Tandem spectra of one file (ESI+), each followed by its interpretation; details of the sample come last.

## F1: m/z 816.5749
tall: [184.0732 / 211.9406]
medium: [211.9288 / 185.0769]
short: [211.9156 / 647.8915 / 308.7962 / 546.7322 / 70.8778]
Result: Best ion formula, uncertain: C44H83NO10P+. This scan alone may not settle the call. Some main peaks are unassigned, so the spectrum may be mixed. RT 1271 s.

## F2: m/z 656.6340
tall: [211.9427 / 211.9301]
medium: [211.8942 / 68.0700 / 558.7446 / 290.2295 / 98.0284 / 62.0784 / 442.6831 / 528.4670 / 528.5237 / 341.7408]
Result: Reads as inorganic or metal-containing ion. RT 1311 s.

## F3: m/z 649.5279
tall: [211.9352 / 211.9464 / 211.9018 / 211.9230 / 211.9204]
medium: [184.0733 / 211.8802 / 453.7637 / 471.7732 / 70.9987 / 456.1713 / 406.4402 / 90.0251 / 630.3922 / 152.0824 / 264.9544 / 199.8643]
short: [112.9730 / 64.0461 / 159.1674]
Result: Best ion formula, uncertain: C35H74N2O6P+. This spectrum alone may not be enough to confirm it. Some main peaks are unassigned, so the spectrum may be mixed. RT 1292 s.

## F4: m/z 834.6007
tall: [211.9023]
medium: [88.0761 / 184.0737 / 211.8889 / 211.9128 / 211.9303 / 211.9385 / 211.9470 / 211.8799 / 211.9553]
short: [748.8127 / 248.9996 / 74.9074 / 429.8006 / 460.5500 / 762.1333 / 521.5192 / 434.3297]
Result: Best ion formula, uncertain: C48H85NO8P+. Some main peaks are unassigned, so the spectrum may be mixed. RT 1323 s.

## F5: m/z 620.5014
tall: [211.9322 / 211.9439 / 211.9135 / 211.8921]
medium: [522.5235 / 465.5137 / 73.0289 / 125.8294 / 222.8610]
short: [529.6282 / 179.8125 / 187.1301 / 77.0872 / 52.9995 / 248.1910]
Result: Best ion formula, uncertain: C34H71NO6P+. This spectrum alone may not be enough to confirm it. Some main peaks are unassigned, so the spectrum may be mixed. RT 1295 s.

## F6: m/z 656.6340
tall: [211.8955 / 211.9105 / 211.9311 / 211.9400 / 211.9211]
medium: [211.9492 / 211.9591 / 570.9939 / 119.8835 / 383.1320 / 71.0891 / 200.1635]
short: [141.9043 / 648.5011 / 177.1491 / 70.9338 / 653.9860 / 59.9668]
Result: Reads as inorganic or metal-containing ion. RT 1337 s.

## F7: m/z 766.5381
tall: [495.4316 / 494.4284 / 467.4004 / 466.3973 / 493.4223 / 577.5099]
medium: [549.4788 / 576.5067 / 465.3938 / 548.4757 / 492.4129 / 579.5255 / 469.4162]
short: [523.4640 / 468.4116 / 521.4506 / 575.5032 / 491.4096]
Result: Best ion formula, uncertain: C43H77NO8P+. RT 1329 s.
Peaks:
465.3938 = C29H53O4+
491.4096 = C31H55O4+
575.5032 = C37H67O4+

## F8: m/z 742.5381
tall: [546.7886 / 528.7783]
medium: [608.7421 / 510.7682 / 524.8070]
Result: Best ion formula, uncertain: C41H77NO8P+. This spectrum alone may not be enough to confirm it. Some main peaks are unassigned, so the spectrum may be mixed. RT 1300 s.

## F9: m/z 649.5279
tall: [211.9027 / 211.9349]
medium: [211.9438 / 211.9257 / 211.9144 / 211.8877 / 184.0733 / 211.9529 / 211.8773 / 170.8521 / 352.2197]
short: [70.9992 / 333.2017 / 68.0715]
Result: Best ion formula, uncertain: C35H74N2O6P+. Some main peaks are unassigned, so the spectrum may be mixed. RT 1344 s.

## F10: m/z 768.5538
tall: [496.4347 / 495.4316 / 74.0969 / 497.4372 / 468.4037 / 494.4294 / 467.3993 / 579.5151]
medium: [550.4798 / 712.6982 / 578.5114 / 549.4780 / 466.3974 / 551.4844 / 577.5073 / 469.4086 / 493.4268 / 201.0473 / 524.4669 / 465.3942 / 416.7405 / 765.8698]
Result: Best ion formula, uncertain: C43H79NO8P+. RT 1324 s.

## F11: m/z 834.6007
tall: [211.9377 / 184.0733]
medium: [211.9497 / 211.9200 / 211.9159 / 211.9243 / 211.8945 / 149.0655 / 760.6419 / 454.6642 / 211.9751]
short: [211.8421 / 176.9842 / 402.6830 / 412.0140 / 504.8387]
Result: Best ion formula, uncertain: C48H85NO8P+. Some main peaks are unassigned, so the spectrum may be mixed. RT 1296 s.

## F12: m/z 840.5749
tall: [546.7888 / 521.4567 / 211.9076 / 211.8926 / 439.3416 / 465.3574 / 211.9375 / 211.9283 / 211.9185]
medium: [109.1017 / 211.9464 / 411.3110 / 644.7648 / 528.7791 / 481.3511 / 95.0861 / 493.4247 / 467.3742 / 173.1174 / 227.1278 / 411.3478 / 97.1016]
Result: Fragments with one fitting formula: 173.1174 C9H17O3+, 109.1017 C8H13+, 97.1016 C7H13+. Formula: undetermined. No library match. RT 1283 s.

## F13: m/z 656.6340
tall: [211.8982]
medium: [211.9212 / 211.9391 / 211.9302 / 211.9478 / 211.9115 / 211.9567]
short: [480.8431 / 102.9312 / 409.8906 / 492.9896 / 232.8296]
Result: Reads as inorganic or metal-containing ion. RT 1285 s.

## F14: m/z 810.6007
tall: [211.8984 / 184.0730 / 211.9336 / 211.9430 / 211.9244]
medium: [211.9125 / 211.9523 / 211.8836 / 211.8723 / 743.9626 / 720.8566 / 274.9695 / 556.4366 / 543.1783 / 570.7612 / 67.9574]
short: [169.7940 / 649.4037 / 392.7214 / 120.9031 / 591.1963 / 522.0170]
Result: The ion is C46H85NO8P+. Some main peaks are unassigned, so the spectrum may be mixed. RT 1342 s.

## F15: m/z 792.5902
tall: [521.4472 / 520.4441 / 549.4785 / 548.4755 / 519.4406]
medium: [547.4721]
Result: Best ion formula, uncertain: C46H83NO7P+. RT 1326 s.
Peaks:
519.4406 = C33H59O4+
547.4721 = C35H63O4+

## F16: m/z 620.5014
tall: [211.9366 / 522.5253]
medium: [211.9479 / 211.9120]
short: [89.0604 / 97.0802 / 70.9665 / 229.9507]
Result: The ion is C34H71NO6P+. Some main peaks are unassigned, so the spectrum may be mixed. RT 1269 s.

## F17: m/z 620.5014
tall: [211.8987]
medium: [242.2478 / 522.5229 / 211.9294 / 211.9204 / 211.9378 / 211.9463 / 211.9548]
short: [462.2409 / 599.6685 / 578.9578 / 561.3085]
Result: Best ion formula, uncertain: C34H71NO6P+. Some main peaks are unassigned, so the spectrum may be mixed. RT 1321 s.

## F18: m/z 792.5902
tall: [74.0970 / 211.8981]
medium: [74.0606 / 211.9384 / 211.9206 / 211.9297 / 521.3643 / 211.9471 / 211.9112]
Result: Likely the lipid PC 38:4 (C46H84NO8P, [M+H-H2O]+). RT 1284 s.
Peaks:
74.0606 = C3H8NO+
74.0970 = C4H12N+

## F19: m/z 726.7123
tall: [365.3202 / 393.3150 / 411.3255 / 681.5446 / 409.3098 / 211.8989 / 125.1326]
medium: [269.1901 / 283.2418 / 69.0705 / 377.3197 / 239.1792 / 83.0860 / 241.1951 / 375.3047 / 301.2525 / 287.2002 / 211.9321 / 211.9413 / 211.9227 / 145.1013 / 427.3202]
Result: Tentatively CCCCCCCCCCCCCCCCCCCCC(=O)OC1CCC2(C)C(=CCC3C2CCC2(C)C(C(C)CCC(C)C(C)C)CCC32)C1 or a related isomer (C49H88O2, [M+NH4]+). RT 1281 s.
Peaks:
69.0705 = C5H9+
83.0860 = C6H11+
125.1326 = C9H17+
145.1013 = C11H13+
239.1792 = C18H23+
241.1951 = C18H25+
269.1901 = C19H25O+
283.2418 = C21H31+
287.2002 = C19H27O2+
301.2525 = C21H33O+
365.3202 = C27H41+
377.3197 = C28H41+

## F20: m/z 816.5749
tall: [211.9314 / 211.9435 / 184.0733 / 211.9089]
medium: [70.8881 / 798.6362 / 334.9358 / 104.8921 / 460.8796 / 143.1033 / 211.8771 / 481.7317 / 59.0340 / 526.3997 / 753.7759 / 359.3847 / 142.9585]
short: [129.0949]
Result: Best ion formula, uncertain: C44H83NO10P+. This spectrum alone may not be enough to confirm it. Some main peaks are unassigned, so the spectrum may be mixed. RT 1298 s.

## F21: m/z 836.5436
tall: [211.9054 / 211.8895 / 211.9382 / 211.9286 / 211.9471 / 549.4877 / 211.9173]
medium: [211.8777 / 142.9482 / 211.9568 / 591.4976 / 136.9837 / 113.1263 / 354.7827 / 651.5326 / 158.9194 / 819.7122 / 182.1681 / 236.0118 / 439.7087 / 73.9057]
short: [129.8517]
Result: Best ion formula, uncertain: C46H79NO10P+. This spectrum alone may not be enough to confirm it. Some main peaks are unassigned, so the spectrum may be mixed. RT 1279 s.

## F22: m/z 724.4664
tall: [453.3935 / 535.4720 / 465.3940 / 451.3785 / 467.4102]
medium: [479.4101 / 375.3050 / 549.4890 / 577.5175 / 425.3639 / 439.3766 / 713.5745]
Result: Ranked ion formulas (unconfirmed): C36H70NO11S+ 0.31. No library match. RT 1308 s.

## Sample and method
Organism or sample type: Saccharomyces cerevisiae
Acquired on: Q Exactive
Method: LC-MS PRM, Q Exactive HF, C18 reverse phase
Material: yeast lipid extract spiked with target lipid standards
Data set: MetaboLights MTBLS1376 - GNPS LipidCreator workbench to probe the lipidomic landscape - Targeted lipidomics analysis of S. cerevisiae to determine true and false identification
Keywords: GNPS Metabolomics MetaboLights
